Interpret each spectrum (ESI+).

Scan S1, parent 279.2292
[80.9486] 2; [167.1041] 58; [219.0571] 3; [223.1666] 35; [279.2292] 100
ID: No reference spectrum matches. No formula scored well. Neutral losses: C4H8 to 223.1666. It comes off at 7.8 min.

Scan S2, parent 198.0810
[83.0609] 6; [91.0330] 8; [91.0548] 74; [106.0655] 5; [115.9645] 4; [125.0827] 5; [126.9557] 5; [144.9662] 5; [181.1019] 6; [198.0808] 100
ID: Ion formula probably C7H12N5S+. This spectrum alone may not be enough to confirm it. (p = 0.76). It comes off at 8.2 min.
Peak formulas, by exact mass: 83.0609 C4H7N2+ | 91.0330 C2H7N2S+ | 125.0827 C5H9N4+ | 198.0808 precursor
Possible structures for C7H11N5S [M+H]+ (probability): 2-N-cyclopropyl-6-methylsulfanyl-1,3,5-triazine-2,4-diamine, CSc1nc(N)nc(NC2CC2)n1, p=0.09 | 6-methylsulfanyl-2-N-prop-2-enyl-1,3,5-triazine-2,4-diamine, C=CCNc1nc(N)nc(SC)n1, p=0.07 | something else, p=0.84

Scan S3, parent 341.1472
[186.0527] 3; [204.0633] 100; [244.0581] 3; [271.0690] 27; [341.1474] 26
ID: [M+Na]+ of C17H22N2O4; a weak lead is CCC(C)(C)c1cc(NC(=O)c2c(OC)cccc2OC)on1 or something close to it. (p = 0.51). It comes off at 9.4 min.
Peak formulas, by exact mass: 204.0633 C9H11NNaO3+ | 271.0690 C12H12N2NaO4+ | 341.1474 precursor
Possible structures for C17H22N2O4 [M+Na]+ (probability): CCC(C)(C)c1cc(NC(=O)c2c(OC)cccc2OC)on1, p=0.18 | something else, p=0.82

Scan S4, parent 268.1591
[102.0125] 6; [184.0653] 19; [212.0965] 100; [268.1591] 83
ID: Likely formula C12H21N5S ([M+H]+, ion C12H22N5S+). Likely class: Triazines. (p = 0.71). It comes off at 8.6 min.
Peak formulas, by exact mass: 184.0653 C6H10N5S+ | 212.0965 C8H14N5S+ | 268.1591 precursor

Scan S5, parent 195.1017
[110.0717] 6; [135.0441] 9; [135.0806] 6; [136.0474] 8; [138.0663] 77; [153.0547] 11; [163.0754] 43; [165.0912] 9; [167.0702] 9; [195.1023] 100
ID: Likely formula C11H14O3 ([M+H]+, ion C11H15O3+). It comes off at 9.2 min.

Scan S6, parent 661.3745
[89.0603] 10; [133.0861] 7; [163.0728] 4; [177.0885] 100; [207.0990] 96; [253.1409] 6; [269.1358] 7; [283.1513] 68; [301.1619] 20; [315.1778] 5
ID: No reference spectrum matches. No formula scored well. By mass alone: 133.0861 C6H13O3+, 89.0603 C4H9O2+. It comes off at 9.3 min.

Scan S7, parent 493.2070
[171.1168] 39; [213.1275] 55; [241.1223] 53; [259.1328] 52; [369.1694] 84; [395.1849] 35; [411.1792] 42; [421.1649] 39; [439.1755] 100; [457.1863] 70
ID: Likely formula C25H32O10 ([M+H]+, ion C25H33O10+). (p = 0.85). It comes off at 8.8 min.
Peak formulas, by exact mass: 171.1168 C13H15+ | 213.1275 C15H17O+ | 241.1223 C16H17O2+ | 259.1328 C16H19O3+ | 421.1649 C25H25O6+ | 439.1755 C25H27O7+ | 457.1863 C25H29O8+

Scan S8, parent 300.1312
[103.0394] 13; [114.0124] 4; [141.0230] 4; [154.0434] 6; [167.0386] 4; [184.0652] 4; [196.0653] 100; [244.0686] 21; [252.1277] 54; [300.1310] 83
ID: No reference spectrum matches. No formula scored well. Neutral losses: CH4S to 252.1277, C4H8 to 244.0686. By mass alone: 103.0394 C4H7O3+. It comes off at 9.6 min.

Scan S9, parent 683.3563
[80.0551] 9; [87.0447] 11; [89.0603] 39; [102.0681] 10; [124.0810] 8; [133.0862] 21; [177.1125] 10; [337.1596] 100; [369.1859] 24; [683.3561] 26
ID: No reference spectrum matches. No formula scored well. By mass alone: 133.0862 C6H13O3+, 89.0603 C4H9O2+, 87.0447 C4H7O2+. Commonly read as 133.0862 (polyethylene glycol unit), 89.0603 (polyethylene glycol unit), though other structures fit. It comes off at 9.3 min.

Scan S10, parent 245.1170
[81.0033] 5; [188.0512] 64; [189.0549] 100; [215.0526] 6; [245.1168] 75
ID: Ion formula probably C15H17O3+. (p = 0.75). It comes off at 9.2 min.
Peak formulas, by exact mass: 189.0549 C11H9O3+ | 245.1168 precursor
Possible structures for C15H16O3 [M+H]+ (probability): Osthole, COc1ccc2ccc(=O)oc2c1CC=C(C)C, p=0.22 | 4,8,8-trimethyl-9,10-dihydropyrano[2,3-h]chromen-2-one, Cc1cc(=O)oc2c3c(ccc12)OC(C)(C)CC3, p=0.03 | something else, p=0.75

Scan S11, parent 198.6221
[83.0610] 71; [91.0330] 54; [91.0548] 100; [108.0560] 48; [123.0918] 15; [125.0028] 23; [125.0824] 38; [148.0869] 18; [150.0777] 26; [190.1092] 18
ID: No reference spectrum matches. No formula scored well. It comes off at 7.9 min.

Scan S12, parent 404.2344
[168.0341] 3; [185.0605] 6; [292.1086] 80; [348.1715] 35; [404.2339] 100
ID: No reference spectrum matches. Candidate ion formulas, none certain: C25H30N3O2+ 0.13. It comes off at 9.1 min.

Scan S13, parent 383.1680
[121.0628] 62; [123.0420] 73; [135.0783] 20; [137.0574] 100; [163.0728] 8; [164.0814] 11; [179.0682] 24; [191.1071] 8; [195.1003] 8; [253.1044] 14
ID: Likely formula C17H28O8 ([M+Na]+, ion C17H28NaO8+). (p = 0.79). It comes off at 9.6 min.
Peak formulas, by exact mass: 121.0628 C6H10NaO+ | 123.0420 C5H8NaO2+ | 135.0783 C7H12NaO+ | 137.0574 C6H10NaO2+ | 163.0728 C8H12NaO2+ | 179.0682 C8H12NaO3+ | 191.1071 C12H15O2+ | 195.1003 C9H16NaO3+

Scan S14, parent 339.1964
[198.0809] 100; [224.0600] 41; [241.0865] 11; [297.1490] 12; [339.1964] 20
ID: Ion formula probably C22H27O3+. May be an in-source fragment. Much of the strong signal is not assigned to this ion. It comes off at 8.9 min.

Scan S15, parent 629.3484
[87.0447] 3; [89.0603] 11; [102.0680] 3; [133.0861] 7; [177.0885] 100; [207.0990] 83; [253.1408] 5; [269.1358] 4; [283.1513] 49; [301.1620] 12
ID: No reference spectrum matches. No formula scored well. By mass alone: 133.0861 C6H13O3+, 89.0603 C4H9O2+. It comes off at 9.3 min.
